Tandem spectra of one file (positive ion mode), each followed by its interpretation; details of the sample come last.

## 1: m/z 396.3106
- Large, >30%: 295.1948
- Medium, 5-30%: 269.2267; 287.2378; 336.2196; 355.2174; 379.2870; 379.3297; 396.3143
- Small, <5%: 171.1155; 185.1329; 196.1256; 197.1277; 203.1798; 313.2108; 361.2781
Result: The ion is C23H42NO4+. Much of the strong signal is not assigned to this ion. Retention 2.3 min.

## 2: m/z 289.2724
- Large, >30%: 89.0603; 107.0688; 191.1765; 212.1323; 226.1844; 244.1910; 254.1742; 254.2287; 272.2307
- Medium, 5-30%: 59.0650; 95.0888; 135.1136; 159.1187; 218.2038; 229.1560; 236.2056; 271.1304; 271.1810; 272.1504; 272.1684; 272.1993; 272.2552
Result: Best ion formula, uncertain: C17H37O3+. A better scan would help confirm this. Retention 2.3 min.

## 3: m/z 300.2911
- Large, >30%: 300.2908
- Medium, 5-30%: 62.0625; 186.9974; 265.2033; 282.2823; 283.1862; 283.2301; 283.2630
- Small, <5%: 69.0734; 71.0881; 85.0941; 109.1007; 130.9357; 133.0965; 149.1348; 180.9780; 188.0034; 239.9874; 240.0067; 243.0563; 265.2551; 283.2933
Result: The ion is C18H38NO2+. Retention 2.4 min.

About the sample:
Species: Mus musculus
Study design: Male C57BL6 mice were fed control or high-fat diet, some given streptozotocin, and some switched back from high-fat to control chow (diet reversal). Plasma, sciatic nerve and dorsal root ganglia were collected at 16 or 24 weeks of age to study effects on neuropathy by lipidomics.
Sample: material: sciatic nerve; treatment: high-fat diet plus streptozotocin; time: 16 weeks of age; strain: C57BL/6
Project: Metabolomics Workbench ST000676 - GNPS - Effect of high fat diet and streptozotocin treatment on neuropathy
Keywords: Metabolomics Workbench, ST000676, MS analysis
MassIVE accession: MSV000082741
